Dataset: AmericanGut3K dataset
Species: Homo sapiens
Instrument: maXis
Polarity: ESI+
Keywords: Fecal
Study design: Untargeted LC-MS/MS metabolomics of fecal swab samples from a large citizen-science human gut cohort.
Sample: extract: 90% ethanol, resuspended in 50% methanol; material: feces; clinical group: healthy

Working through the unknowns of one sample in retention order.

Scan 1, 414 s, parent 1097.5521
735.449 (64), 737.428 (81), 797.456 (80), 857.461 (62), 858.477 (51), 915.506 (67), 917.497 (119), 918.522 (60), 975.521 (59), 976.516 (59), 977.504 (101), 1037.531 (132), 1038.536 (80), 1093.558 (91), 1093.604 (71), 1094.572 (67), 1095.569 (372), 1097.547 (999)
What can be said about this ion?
Best ion formula, uncertain: C53H86NaO22+. This scan alone may not settle the call. (p = 0.69).
Peaks:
- 797.456 = C38H69O17+
- 975.521 = C50H80NaO17+ loss of C3H6O5
- 1097.547 = C53H86NaO22+ (precursor)

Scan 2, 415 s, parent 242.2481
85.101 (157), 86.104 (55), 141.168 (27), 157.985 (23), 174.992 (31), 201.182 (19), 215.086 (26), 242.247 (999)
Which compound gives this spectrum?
Ion formula C15H32NO+; adduct and structure open. This scan alone may not settle the call.

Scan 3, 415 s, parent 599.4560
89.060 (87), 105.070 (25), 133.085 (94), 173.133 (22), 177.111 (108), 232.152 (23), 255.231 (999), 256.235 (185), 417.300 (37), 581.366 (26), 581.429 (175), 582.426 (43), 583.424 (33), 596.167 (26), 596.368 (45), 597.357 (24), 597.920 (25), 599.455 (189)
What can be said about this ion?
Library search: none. Tentative formulas, best first: C35H59N4O4+ (64% of fragment height). Fragments with one fitting formula: 89.060 C4H9O2+.

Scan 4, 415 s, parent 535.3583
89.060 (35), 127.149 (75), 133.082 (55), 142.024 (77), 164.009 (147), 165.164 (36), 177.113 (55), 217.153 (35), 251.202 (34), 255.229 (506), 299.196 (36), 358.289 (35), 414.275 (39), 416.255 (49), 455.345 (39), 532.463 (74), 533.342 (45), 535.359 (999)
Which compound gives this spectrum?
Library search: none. No confident formula. Fragments with one fitting formula: 165.164 C12H21+, 89.060 C4H9O2+.

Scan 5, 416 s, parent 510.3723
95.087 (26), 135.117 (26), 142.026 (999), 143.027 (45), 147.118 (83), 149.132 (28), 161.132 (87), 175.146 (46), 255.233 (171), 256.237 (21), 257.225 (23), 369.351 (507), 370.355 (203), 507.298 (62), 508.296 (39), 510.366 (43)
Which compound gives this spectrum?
Likely CC(C)CCCC(C)C1CCC2C3CC=C4CC(OP(=O)(O)OCCN)CCC4(C)C3CCC12C or a close isomer (C29H52NO4P, [M+H]+). (p = 0.76).
Possible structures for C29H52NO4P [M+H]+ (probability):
- CC(C)CCCC(C)C1CCC2C3CC=C4CC(OP(=O)(O)OCCN)CCC4(C)C3CCC12C: 35%
- other: 65%
Peaks:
- 142.026 = C2H9NO4P+
- 161.132 = C12H17+
- 369.351 = C27H45+ loss of C2H8NO4P
- 510.366 = C29H53NO4P+ (precursor)

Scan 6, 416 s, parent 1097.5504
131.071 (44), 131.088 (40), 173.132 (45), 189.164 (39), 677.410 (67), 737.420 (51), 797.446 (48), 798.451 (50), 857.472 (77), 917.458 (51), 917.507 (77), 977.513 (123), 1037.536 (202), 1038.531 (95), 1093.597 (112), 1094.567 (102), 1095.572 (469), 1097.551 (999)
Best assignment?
Best ion formula, uncertain: C53H86NaO22+.

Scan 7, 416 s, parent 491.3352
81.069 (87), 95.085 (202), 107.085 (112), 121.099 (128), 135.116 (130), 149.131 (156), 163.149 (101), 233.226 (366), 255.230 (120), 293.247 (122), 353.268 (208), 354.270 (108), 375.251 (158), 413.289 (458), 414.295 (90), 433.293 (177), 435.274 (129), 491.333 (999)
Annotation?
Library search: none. No confident formula. Mass differences fit C4H8 to 435.274, C6H6 to 413.289. Fragments with one fitting formula: 149.131 C11H17+, 135.116 C10H15+, 107.085 C8H11+, 95.085 C7H11+, 81.069 C6H9+.

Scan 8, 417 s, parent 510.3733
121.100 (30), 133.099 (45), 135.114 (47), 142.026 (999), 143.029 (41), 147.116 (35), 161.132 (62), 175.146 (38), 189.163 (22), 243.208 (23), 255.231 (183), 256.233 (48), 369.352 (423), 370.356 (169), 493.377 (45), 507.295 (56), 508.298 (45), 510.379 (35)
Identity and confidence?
Likely CC(C)CCCC(C)C1CCC2C3CC=C4CC(OP(=O)(O)OCCN)CCC4(C)C3CCC12C or a close isomer (C29H52NO4P, [M+H]+). (p = 0.75).
Possible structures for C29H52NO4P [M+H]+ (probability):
- CC(C)CCCC(C)C1CCC2C3CC=C4CC(OP(=O)(O)OCCN)CCC4(C)C3CCC12C: 35%
- other: 65%
Peaks:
- 142.026 = C2H9NO4P+
- 161.132 = C12H17+
- 369.352 = C27H45+ loss of C2H8NO4P

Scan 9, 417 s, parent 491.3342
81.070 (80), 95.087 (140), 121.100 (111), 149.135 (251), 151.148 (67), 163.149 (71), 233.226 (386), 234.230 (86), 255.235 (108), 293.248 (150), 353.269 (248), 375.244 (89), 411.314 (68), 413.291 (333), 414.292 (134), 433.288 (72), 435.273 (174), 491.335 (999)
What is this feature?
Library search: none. No confident formula. Fragments with one fitting formula: 151.148 C11H19+, 121.100 C9H13+, 81.070 C6H9+.

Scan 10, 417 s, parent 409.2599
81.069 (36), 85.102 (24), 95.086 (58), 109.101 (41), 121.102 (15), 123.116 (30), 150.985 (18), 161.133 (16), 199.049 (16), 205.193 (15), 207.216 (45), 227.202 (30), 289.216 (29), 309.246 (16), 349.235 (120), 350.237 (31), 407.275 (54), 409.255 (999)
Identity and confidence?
Best ion formula, uncertain: C23H37O6+. This scan alone may not settle the call. (p = 0.76).
Peaks:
- 81.069 = C6H9+
- 95.086 = C7H11+
- 109.101 = C8H13+
- 121.102 = C9H13+
- 123.116 = C9H15+
- 161.133 = C12H17+
- 289.216 = C19H29O2+ loss of C4H8O4
- 349.235 = C21H33O4+ loss of C2H4O2
- 409.255 = C23H37O6+ (precursor)

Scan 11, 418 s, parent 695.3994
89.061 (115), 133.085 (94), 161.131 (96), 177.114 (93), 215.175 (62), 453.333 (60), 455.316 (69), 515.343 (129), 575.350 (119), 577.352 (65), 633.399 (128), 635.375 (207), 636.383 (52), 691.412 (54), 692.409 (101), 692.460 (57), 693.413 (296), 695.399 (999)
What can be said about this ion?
Best ion formula, uncertain: C35H60NaO12+. This scan alone may not settle the call.

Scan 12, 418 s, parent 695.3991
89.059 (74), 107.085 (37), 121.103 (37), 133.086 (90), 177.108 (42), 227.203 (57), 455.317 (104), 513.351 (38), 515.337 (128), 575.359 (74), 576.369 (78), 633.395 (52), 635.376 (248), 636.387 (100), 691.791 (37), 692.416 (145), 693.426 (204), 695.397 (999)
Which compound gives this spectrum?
Best ion formula, uncertain: C35H60NaO12+. This scan alone may not settle the call.

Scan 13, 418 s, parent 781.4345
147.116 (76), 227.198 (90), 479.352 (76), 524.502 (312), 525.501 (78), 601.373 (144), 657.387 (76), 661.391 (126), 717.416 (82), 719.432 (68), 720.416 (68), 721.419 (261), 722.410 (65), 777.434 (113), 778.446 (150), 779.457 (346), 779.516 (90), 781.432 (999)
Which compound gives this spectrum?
Best ion formula, uncertain: C39H66NaO14+. This scan alone may not settle the call.

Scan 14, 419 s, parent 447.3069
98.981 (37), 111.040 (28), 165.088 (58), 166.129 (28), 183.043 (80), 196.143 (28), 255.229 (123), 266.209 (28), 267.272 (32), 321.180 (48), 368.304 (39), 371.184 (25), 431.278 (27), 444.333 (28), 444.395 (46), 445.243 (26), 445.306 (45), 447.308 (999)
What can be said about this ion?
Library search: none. No confident formula.

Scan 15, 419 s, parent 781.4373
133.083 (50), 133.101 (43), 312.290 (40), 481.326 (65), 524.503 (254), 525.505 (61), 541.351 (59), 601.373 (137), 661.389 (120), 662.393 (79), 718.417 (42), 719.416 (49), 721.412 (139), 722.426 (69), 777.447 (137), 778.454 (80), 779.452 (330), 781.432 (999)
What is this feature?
Best ion formula, uncertain: C39H66NaO14+. This scan alone may not settle the call.

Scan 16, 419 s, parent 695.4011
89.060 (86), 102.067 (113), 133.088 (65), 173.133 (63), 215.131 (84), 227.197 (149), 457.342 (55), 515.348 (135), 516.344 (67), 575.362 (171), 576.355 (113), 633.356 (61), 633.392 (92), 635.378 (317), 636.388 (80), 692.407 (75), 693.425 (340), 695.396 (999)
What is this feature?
Best ion formula, uncertain: C35H60NaO12+. This scan alone may not settle the call.

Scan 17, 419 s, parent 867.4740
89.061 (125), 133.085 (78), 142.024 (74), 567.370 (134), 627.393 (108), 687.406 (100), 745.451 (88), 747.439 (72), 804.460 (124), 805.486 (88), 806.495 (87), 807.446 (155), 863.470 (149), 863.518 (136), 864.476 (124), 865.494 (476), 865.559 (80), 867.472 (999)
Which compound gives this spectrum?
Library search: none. No confident formula. Mass differences fit C6H12O6 to 687.406.

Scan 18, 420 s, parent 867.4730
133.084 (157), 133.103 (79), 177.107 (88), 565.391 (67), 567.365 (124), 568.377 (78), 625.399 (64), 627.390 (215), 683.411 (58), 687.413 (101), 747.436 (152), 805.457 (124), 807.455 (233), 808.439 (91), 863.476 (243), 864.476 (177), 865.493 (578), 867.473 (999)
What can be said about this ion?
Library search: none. No confident formula.

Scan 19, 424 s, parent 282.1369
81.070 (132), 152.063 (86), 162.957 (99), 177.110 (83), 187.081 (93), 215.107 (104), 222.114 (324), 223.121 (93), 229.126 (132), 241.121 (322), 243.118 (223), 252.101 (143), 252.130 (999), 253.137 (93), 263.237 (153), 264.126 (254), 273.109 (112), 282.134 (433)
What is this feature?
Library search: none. No confident formula. Mass differences fit H2O to 264.126, C2H4O2 to 222.114. Fragments with one fitting formula: 81.070 C6H9+.

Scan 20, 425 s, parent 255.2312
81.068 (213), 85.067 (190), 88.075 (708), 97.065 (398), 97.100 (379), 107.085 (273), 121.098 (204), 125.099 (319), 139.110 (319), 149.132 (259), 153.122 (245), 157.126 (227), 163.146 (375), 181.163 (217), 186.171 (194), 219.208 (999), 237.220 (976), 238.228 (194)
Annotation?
Ion formula C16H31O2+; adduct and structure open. Much of the strong signal is not assigned to this ion.

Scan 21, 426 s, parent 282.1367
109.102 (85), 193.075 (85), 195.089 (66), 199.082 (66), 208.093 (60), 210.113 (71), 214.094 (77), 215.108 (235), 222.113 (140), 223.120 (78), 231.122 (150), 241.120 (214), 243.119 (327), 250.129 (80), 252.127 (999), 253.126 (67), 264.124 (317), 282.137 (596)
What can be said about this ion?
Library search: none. No confident formula. Mass differences fit CH2O to 252.127. Fragments with one fitting formula: 109.102 C8H13+.

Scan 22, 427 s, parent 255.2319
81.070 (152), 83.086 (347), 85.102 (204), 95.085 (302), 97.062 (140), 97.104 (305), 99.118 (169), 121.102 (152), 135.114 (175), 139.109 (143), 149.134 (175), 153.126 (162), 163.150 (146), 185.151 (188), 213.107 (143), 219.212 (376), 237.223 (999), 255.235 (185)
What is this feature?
Ion formula C16H31O2+; adduct and structure open. This scan alone may not settle the call.

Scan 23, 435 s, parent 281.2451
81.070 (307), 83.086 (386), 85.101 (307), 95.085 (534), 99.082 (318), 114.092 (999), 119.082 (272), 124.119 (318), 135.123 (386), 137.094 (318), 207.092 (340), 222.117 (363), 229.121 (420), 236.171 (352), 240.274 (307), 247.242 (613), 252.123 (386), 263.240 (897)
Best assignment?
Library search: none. No confident formula. Fragments with one fitting formula: 95.085 C7H11+, 85.101 C6H13+, 81.070 C6H9+.

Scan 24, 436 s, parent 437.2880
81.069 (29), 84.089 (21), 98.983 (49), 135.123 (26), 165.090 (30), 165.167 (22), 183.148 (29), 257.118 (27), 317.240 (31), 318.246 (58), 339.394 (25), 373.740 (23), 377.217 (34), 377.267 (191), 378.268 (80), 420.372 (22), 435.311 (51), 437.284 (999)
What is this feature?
Best ion formula, uncertain: C23H42NaO6+. This scan alone may not settle the call.

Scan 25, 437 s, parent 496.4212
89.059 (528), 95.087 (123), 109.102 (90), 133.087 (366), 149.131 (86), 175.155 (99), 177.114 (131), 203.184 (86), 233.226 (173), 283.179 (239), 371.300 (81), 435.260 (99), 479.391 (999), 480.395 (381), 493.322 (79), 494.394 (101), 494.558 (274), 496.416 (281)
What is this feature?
Ion C26H58NO7+, likely [M+NH4]+ of C26H54O7; structure open. (p = 0.75).
Possible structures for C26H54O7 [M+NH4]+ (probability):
- 3,6,9,12,15,18-Hexaoxadotriacontan-1-ol, CCCCCCCCCCCCCCOCCOCCOCCOCCOCCOCCO: 38%
- other: 62%
Peaks:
- 149.131 = C11H17+
- 233.226 = C17H29+
- 479.391 = C26H55O7+ loss of NH3
- 496.416 = C26H58NO7+ (precursor)
